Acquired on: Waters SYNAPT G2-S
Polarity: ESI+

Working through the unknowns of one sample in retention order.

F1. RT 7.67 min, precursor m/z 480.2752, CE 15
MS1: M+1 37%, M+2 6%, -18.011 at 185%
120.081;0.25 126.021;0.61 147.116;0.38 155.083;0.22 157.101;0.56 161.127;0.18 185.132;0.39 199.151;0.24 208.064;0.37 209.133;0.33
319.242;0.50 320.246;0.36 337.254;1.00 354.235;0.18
Tentative composition C26H42NO5S+. Estimated probability 0.83.
Peak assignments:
  m/z 120.081 C8H10N+
  m/z 126.021 C2H8NO3S+
  m/z 157.101 C12H13+
  m/z 185.132 C14H17+
  m/z 199.151 C12H23S+
  m/z 208.064 C7H14NO4S+
  m/z 209.133 C16H17+
  m/z 319.242 C24H31+
  m/z 337.254 C24H33O+

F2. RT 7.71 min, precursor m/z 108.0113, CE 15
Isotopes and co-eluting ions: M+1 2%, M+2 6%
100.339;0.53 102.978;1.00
The ion is C2H6NO2S+. Another ion of the same compound would help confirm this. Some main peaks are unassigned, so the spectrum may be mixed.

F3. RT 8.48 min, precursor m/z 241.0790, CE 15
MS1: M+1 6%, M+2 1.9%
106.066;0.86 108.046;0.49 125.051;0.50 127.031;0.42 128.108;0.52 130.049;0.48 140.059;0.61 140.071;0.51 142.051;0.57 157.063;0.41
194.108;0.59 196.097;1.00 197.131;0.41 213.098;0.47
Low-mass fragments fit 140.071 C7H10NO2+.

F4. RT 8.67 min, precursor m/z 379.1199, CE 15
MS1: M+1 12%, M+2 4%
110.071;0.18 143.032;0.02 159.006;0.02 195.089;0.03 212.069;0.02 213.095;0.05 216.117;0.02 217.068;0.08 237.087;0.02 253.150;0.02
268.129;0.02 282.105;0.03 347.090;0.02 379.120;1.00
Neutral losses: C6H10O5 to 217.068.

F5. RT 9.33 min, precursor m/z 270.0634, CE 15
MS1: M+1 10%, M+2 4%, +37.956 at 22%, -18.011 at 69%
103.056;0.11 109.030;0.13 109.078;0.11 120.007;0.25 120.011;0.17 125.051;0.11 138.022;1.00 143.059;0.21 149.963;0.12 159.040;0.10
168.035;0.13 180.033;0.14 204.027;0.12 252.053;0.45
The ion is C8H16NO7S+. A better scan would help confirm this. Estimated probability 0.95.
Peak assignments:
  m/z 120.011 C3H6NO2S+
  m/z 138.022 C3H8NO3S+
  m/z 180.033 C5H10NO4S+
  m/z 252.053 C8H14NO6S+
Candidates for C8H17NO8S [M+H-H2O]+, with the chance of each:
  O=C(CNCCS(=O)(=O)O)C(O)C(O)C(O)CO, p=34%
  other, p=66%

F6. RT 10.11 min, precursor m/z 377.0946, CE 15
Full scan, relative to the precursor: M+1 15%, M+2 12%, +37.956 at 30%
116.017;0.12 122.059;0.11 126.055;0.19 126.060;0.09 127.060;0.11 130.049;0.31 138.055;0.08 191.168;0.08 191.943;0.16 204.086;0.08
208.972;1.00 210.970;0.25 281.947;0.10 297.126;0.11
Low-mass fragments fit 130.049 C5H8NO3+, 126.055 C6H8NO2+.

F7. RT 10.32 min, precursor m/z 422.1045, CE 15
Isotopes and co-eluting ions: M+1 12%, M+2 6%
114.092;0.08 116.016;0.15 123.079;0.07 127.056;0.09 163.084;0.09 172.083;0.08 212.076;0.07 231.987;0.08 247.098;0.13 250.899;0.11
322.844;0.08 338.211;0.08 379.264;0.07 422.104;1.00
Low-mass fragments fit 114.092 C6H12NO+.

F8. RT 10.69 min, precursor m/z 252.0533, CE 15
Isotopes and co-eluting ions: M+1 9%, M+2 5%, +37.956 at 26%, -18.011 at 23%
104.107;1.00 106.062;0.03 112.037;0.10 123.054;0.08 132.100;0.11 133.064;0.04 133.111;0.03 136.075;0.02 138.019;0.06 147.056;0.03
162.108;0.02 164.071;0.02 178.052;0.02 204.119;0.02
Tentative composition C8H14NO6S+. Another ion of the same compound would help confirm this. Estimated probability 0.83.
Peak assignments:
  m/z 104.107 C5H14NO+
  m/z 138.019 C6H4NO3+

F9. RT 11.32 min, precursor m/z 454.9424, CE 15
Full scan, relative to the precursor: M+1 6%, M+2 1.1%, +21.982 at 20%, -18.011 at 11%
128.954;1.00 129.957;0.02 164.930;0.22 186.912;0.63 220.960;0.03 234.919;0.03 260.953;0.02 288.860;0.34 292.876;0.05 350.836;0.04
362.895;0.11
Reads as inorganic or metal-containing ion. Estimated probability 0.80.

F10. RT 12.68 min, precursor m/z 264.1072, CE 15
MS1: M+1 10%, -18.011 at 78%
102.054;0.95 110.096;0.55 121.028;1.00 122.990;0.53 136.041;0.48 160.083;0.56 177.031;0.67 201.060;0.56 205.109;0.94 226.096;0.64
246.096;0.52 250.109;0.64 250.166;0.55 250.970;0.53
No confident match or formula.

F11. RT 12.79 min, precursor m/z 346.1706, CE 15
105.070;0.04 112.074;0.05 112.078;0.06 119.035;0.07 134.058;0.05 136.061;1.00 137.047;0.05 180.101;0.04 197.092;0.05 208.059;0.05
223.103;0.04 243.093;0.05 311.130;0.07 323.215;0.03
Not annotated. The spectrum may be mixed.

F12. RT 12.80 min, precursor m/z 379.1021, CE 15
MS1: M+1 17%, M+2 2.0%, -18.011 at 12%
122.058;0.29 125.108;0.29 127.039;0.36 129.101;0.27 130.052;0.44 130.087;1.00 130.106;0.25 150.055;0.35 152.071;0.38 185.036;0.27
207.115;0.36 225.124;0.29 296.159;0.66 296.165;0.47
Low-mass fragments fit 130.087 C6H12NO2+, 125.108 C7H13N2+.

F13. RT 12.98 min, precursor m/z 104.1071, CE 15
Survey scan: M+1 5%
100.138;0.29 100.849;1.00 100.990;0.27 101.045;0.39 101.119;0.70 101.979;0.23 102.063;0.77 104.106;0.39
Tentative composition C5H14NO+. Possibly formed in the source. Some main peaks are unassigned, so the spectrum may be mixed.

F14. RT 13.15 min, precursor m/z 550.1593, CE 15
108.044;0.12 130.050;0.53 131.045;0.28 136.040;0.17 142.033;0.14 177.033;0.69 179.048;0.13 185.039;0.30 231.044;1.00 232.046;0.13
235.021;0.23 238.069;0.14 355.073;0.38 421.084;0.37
Low-mass fragments fit 130.050 C5H8NO3+. The spectrum may be mixed.

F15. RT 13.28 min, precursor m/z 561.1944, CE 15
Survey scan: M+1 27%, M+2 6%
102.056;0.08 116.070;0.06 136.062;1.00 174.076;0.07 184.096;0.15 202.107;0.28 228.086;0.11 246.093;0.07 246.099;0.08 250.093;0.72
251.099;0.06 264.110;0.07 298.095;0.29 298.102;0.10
Low-mass fragments fit 116.070 C5H10NO2+, 102.056 C4H8NO2+.

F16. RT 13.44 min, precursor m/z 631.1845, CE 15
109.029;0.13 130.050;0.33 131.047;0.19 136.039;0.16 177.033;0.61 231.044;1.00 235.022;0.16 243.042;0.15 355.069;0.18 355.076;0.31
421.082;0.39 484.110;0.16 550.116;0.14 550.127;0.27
Low-mass fragments fit 130.050 C5H8NO3+, 109.029 C6H5O2+. Tentative formulas, best first: C35H32N2NaO6S+ 0.40; C38H28N2NaO6+ 0.12. The spectrum may be mixed.

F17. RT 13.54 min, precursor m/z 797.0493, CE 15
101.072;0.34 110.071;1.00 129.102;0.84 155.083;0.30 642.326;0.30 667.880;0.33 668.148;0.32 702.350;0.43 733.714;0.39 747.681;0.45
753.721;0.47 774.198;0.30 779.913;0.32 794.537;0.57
Low-mass fragments fit 110.071 C5H8N3+, 101.072 C4H9N2O+. Often a marker: 110.071 (histidine immonium); isomers are possible. The spectrum may be mixed.

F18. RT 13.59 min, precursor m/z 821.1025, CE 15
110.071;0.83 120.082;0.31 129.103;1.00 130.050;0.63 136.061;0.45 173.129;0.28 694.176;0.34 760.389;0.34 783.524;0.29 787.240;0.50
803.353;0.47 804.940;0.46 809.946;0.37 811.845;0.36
Low-mass fragments fit 130.050 C5H8NO3+, 129.103 C6H13N2O+, 110.071 C5H8N3+. Often a marker: 110.071 (histidine immonium); isomers are possible. The spectrum may be mixed.

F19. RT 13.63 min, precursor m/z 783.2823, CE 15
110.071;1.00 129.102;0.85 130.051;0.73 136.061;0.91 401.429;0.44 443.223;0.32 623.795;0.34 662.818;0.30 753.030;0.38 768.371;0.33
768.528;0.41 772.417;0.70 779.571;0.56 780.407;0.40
Low-mass fragments fit 130.051 C5H8NO3+, 129.102 C6H13N2O+. The spectrum may be mixed.

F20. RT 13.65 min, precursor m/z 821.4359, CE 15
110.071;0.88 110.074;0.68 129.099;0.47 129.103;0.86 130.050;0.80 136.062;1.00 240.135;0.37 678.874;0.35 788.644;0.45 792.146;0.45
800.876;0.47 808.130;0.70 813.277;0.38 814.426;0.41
Low-mass fragments fit 130.050 C5H8NO3+, 129.103 C6H13N2O+, 110.071 C5H8N3+. Often a marker: 110.071 (histidine immonium); isomers are possible. The spectrum may be mixed.

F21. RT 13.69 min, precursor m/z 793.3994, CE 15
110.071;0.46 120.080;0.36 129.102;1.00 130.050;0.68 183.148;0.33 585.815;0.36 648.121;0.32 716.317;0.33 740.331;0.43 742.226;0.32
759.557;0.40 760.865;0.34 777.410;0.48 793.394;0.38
Low-mass fragments fit 130.050 C5H8NO3+, 120.080 C8H10N+, 110.071 C5H8N3+. Often a marker: 120.080 (phenylalanine immonium), 110.071 (histidine immonium); isomers are possible. The spectrum may be mixed.

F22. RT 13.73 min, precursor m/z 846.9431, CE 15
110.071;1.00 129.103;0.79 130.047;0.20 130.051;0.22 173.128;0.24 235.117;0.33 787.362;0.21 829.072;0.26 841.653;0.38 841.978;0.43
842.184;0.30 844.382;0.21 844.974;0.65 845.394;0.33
Low-mass fragments fit 129.103 C6H13N2O+, 110.071 C5H8N3+. Often a marker: 110.071 (histidine immonium); isomers are possible. The spectrum may be mixed.

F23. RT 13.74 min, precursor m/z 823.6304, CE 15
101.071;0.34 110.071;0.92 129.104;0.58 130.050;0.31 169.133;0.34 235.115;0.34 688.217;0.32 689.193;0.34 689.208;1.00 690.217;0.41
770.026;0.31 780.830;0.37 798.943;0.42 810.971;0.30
Low-mass fragments fit 130.050 C5H8NO3+, 110.071 C5H8N3+, 101.071 C4H9N2O+. Often a marker: 110.071 (histidine immonium); isomers are possible. The spectrum may be mixed.

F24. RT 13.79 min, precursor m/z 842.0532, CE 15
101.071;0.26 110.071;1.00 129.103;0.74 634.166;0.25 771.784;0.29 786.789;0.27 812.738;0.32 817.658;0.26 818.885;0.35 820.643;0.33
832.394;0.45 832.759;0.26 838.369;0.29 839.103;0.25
Low-mass fragments fit 129.103 C6H13N2O+, 110.071 C5H8N3+, 101.071 C4H9N2O+. Often a marker: 110.071 (histidine immonium); isomers are possible. The spectrum may be mixed.

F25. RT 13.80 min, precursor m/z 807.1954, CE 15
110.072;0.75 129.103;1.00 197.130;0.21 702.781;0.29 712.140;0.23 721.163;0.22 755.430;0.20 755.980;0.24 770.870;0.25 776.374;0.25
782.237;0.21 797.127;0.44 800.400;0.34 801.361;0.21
Low-mass fragments fit 129.103 C6H13N2O+. The spectrum may be mixed.

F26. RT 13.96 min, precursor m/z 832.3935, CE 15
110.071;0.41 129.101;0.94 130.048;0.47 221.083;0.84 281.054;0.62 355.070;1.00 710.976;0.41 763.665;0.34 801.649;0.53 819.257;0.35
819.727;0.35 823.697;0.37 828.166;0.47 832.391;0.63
Low-mass fragments fit 110.071 C5H8N3+. Often a marker: 110.071 (histidine immonium); isomers are possible. The spectrum may be mixed.

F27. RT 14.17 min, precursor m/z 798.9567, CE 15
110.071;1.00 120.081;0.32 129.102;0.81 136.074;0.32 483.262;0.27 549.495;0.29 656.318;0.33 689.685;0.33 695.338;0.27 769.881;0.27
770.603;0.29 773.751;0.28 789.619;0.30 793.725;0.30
Low-mass fragments fit 120.081 C8H10N+, 110.071 C5H8N3+. Often a marker: 120.081 (phenylalanine immonium), 110.071 (histidine immonium); isomers are possible. The spectrum may be mixed.

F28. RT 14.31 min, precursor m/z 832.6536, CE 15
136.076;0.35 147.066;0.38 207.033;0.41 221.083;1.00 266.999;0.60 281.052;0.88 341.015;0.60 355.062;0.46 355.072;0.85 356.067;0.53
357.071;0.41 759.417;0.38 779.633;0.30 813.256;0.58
Low-mass fragments fit 136.076 C8H10NO+. Often a marker: 136.076 (tyrosine immonium); isomers are possible. The spectrum may be mixed.

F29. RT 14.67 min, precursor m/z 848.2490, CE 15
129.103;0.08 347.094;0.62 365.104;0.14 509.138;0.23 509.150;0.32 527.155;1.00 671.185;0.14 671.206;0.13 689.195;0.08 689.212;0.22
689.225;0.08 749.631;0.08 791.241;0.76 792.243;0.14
Low-mass fragments fit 129.103 C6H13N2O+. The spectrum may be mixed.
